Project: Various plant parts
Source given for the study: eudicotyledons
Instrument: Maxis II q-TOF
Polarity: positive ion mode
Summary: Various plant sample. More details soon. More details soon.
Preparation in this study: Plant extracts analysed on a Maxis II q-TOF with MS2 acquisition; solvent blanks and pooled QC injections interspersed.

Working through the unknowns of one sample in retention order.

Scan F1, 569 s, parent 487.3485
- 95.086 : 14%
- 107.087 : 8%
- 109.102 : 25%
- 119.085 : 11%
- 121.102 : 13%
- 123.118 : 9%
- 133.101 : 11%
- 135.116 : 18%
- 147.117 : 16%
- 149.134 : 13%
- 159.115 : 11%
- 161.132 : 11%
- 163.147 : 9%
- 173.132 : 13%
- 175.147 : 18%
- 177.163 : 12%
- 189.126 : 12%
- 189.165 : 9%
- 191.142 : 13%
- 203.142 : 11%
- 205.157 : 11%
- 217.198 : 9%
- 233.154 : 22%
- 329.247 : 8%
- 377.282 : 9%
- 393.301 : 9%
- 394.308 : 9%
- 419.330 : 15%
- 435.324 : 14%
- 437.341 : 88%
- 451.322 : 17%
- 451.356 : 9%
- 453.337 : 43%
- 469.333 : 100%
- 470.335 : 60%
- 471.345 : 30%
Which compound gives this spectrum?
By mass alone: 109.102 C8H13+, 107.087 C8H11+, 95.086 C7H11+.

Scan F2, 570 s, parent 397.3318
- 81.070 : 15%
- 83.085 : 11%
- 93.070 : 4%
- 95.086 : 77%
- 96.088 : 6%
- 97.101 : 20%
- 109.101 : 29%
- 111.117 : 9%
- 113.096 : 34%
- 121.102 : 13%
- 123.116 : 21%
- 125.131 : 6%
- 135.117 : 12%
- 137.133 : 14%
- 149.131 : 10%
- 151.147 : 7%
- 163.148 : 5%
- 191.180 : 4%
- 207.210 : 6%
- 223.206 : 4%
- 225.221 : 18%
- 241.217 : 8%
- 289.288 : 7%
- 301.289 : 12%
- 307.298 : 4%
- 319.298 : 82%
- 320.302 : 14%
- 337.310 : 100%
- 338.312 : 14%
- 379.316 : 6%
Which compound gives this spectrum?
Likely formula C24H44O4 ([M+H]+, ion C24H45O4+). Confidence 0.83.
Peaks:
  337.310 C22H41O2+ loss of C2H4O2
  301.289 C22H37+ loss of C2H8O4
  241.217 C15H29O2+
  225.221 C15H29O+
  223.206 C15H27O+
  207.210 C15H27+
  191.180 C14H23+
  137.133 C10H17+
  113.096 C7H13O+
  111.117 C8H15+
  109.101 C8H13+
  97.101 C7H13+
  95.086 C7H11+
  93.070 C7H9+
  83.085 C6H11+
  81.070 C6H9+

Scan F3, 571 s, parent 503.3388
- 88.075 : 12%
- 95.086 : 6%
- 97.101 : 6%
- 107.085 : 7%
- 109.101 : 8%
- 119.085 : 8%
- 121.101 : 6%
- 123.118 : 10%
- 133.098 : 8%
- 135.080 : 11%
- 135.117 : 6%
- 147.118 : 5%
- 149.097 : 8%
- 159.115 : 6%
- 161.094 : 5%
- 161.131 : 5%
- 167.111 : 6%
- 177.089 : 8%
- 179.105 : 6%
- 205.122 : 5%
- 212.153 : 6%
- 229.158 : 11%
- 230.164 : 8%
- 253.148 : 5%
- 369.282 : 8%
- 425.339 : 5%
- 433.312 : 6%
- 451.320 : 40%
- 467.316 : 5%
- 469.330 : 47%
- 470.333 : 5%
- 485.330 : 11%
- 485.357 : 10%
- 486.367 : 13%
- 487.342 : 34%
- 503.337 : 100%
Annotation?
Best ion formula, uncertain: C30H47O6+.

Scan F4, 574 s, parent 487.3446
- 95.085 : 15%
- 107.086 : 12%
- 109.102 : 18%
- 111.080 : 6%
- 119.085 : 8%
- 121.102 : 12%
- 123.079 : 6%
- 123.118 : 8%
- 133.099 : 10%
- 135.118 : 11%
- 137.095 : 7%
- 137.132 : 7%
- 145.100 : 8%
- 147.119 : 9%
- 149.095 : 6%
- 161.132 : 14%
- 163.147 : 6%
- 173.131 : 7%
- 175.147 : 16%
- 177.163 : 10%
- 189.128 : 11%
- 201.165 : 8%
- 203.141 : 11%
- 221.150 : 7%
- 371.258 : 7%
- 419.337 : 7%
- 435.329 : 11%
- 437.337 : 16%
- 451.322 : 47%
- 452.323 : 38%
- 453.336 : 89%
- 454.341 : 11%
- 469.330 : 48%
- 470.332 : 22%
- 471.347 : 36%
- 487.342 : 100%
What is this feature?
Best ion formula, uncertain: C30H47O5+. A better scan would help confirm this.

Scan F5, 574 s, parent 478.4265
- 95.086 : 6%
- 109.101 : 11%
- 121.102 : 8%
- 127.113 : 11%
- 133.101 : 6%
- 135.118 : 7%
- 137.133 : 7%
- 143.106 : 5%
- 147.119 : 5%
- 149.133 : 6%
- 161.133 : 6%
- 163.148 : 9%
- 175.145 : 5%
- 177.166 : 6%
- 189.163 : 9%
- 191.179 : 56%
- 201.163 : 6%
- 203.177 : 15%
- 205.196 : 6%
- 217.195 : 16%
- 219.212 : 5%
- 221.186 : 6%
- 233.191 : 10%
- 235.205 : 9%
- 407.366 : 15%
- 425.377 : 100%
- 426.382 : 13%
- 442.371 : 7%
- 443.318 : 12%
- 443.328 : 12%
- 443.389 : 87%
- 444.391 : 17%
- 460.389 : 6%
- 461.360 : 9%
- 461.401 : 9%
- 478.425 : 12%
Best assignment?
Tentatively Cabraleadiol, CC(C)(O)C1CCC(C)(C2CCC3(C)C2CCC2C4(C)CCC(O)C(C)(C)C4CCC23C)O1 or a related isomer (C30H52O3, [M+NH4]+). Confidence 0.51.
Peaks:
  478.425 precursor
  461.401 C30H53O3+ loss of NH3
  443.389 C30H51O2+ loss of H2O + NH3
  425.377 C30H49O+ loss of 2 H2O + NH3
  407.366 C30H47+ loss of H9NO3
  233.191 C16H25O+
  219.212 C16H27+
  217.195 C16H25+
  205.196 C15H25+
  191.179 C14H23+
  137.133 C10H17+
  127.113 C8H15O+
  109.101 C8H13+
  95.086 C7H11+
Ranked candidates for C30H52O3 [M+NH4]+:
  Cabraleadiol, CC(C)(O)C1CCC(C)(C2CCC3(C)C2CCC2C4(C)CCC(O)C(C)(C)C4CCC23C)O1 (0.18)
  C=C(CCC(O)C(C)(C)O)C1CCC2(C)C1CCC1C3(C)CCC(O)C(C)(C)C3CCC12C (0.04)
  Protopanaxadiol, CC(C)=CCCC(C)(O)C1CCC2(C)C1C(O)CC1C3(C)CCC(O)C(C)(C)C3CCC12C (0.03)
  none of these (0.75)

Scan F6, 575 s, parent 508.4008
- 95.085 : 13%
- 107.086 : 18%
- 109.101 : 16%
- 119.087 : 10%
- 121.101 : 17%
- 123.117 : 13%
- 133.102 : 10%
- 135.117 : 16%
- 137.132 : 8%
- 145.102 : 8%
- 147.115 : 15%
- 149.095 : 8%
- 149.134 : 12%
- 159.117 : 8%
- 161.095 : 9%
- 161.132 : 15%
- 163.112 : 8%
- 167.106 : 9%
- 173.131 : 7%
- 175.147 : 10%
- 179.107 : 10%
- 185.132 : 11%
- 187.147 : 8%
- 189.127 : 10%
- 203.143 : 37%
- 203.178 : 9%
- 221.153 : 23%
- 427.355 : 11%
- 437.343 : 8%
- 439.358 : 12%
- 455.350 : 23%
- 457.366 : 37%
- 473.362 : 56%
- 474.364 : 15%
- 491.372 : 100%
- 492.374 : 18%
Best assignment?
Likely formula C30H50O5 ([M+NH4]+, ion C30H54NO5+).

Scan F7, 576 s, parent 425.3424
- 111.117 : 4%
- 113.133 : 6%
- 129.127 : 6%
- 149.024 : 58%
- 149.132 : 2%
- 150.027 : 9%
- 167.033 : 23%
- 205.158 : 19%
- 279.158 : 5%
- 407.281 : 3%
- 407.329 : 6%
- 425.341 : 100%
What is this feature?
Best ion formula, uncertain: C29H45O2+.

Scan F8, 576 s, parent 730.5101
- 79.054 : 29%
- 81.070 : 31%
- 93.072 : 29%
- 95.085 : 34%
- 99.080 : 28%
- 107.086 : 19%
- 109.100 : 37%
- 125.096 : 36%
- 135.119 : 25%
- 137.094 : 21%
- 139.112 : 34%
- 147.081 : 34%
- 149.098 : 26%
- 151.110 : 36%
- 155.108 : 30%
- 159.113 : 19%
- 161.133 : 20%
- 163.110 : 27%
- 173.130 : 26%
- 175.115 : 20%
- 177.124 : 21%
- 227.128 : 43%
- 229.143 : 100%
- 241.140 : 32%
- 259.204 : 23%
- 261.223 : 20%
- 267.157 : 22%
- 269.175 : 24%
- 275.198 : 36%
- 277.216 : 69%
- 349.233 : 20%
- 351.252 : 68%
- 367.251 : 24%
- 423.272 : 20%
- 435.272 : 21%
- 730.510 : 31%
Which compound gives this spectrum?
By mass alone: 107.086 C8H11+, 81.070 C6H9+, 79.054 C6H7+.

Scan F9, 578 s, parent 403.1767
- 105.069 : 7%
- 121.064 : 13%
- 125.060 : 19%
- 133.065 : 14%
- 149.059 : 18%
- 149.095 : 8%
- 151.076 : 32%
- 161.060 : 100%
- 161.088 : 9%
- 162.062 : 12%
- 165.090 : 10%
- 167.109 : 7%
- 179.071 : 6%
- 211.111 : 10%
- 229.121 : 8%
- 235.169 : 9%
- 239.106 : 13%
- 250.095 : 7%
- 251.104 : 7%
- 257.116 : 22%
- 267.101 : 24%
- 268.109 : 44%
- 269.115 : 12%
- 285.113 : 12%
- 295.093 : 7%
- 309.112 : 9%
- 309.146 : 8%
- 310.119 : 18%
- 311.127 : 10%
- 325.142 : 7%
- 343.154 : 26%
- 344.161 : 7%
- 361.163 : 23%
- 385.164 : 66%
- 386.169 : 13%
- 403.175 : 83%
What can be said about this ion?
Likely formula C22H26O7 ([M+H]+, ion C22H27O7+). Confidence 0.84.
Peaks:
  403.175 precursor
  385.164 C22H25O6+ loss of H2O
  343.154 C20H23O5+ loss of C2H4O2
  311.127 C19H19O4+ loss of C3H8O3
  309.112 C19H17O4+ loss of C3H10O3
  285.113 C17H17O4+
  268.109 C17H16O3+•
  239.106 C16H15O2+
  235.169 C15H23O2+
  211.111 C15H15O+
  179.071 C10H11O3+
  161.060 C10H9O2+
  151.076 C9H11O2+
  149.059 C9H9O2+
  133.065 C9H9O+
  125.060 C7H9O2+

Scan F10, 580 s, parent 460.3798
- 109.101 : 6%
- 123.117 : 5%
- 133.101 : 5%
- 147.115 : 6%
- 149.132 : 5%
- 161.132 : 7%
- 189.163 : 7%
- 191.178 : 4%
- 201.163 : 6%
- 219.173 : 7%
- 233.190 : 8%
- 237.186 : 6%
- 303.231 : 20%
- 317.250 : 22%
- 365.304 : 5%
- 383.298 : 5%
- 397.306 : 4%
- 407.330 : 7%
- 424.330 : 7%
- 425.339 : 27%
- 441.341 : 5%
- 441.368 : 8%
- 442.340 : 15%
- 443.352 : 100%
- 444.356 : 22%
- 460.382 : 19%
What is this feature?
Likely formula C29H46O3 ([M+NH4]+, ion C29H50NO3+). A better scan would help confirm this. Confidence 0.88.
Peaks:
  460.382 precursor
  443.352 C29H47O3+ loss of NH3
  407.330 C29H43O+ loss of 2 H2O + NH3
  383.298 C26H39O2+ loss of C3H11NO
  365.304 C23H41O3+ loss of C6H9N
  317.250 C21H33O2+
  303.231 C20H31O2+
  237.186 C15H25O2+
  233.190 C16H25O+
  109.101 C8H13+

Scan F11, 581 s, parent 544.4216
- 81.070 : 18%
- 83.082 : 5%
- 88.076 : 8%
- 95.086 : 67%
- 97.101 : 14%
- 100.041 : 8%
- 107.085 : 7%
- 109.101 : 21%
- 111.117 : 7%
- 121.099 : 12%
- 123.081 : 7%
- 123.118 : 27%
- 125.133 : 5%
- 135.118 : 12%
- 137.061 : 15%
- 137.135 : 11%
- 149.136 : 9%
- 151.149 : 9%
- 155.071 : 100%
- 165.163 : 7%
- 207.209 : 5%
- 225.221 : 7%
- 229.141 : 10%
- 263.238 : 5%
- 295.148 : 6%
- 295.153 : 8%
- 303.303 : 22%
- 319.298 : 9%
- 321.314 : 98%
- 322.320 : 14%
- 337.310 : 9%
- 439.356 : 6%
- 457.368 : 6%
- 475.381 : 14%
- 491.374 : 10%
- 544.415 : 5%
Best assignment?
By mass alone: 151.149 C11H19+, 125.133 C9H17+, 111.117 C8H15+, 109.101 C8H13+, 100.041 C4H6NO2+, 97.101 C7H13+, 95.086 C7H11+, 88.076 C4H10NO+, 81.070 C6H9+.

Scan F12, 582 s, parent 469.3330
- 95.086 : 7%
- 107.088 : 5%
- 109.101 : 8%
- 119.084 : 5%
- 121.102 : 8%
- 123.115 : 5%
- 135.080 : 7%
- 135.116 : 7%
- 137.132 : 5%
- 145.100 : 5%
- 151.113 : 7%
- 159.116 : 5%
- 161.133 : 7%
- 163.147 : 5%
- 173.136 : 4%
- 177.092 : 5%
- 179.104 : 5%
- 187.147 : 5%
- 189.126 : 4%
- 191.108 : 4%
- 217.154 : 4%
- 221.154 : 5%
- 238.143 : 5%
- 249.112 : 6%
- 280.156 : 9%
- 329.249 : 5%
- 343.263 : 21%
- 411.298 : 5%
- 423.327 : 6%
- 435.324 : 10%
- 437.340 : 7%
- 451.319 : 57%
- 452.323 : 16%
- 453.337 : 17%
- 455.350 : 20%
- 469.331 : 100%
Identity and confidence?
The ion is C30H45O4+.

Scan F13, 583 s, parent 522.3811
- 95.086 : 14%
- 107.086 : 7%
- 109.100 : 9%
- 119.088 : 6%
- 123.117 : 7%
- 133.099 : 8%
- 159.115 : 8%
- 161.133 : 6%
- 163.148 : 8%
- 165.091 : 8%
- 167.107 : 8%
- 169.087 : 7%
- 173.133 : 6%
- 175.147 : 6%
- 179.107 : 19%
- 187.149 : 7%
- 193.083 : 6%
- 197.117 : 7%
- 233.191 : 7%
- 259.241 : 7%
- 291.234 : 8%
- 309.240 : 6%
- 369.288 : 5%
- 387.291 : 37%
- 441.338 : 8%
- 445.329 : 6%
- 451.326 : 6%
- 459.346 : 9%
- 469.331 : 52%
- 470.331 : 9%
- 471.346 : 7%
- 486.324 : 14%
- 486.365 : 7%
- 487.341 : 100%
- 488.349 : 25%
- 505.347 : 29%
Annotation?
Best ion formula, uncertain: C30H52NO6+. Confidence 0.78.
Peaks:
  488.349 C30H48O5+•
  487.341 C30H47O5+ loss of H2O + NH3
  470.331 C29H44NO4+ loss of CH8O2
  469.331 C30H45O4+ loss of 2 H2O + NH3
  459.346 C29H47O4+ loss of CH5NO2
  441.338 C29H45O3+ loss of CH7NO3
  387.291 C25H39O3+
  291.234 C19H31O2+
  233.191 C16H25O+
  197.117 C11H17O3+
  187.149 C14H19+
  179.107 C11H15O2+
  173.133 C13H17+
  169.087 C9H13O3+
  167.107 C10H15O2+
  165.091 C10H13O2+
  107.086 C8H11+
  95.086 C7H11+

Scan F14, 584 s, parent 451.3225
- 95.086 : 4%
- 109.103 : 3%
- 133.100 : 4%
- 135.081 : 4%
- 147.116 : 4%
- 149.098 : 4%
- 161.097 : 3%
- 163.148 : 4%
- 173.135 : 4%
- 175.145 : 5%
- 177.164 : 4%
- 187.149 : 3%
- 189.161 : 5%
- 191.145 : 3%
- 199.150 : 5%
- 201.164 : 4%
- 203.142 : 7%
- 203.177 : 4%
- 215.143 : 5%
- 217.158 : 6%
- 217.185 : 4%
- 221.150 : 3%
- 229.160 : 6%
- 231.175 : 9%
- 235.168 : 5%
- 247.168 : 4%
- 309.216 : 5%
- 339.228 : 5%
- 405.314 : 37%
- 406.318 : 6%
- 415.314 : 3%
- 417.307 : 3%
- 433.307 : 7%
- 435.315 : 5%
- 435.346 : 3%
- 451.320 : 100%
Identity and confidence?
Best ion formula, uncertain: C30H43O3+. A better scan would help confirm this.

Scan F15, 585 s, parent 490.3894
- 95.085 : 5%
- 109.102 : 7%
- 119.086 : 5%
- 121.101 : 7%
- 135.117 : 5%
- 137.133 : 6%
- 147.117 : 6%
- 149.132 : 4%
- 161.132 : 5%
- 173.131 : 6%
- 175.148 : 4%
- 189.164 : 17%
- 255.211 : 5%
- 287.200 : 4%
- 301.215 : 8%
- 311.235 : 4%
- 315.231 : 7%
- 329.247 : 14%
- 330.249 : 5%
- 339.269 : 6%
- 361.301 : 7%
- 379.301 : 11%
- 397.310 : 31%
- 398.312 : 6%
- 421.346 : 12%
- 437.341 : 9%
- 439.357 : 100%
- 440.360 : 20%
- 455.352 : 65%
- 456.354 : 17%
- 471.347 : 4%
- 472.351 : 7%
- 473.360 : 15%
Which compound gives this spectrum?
Best ion formula, uncertain: C30H52NO4+.
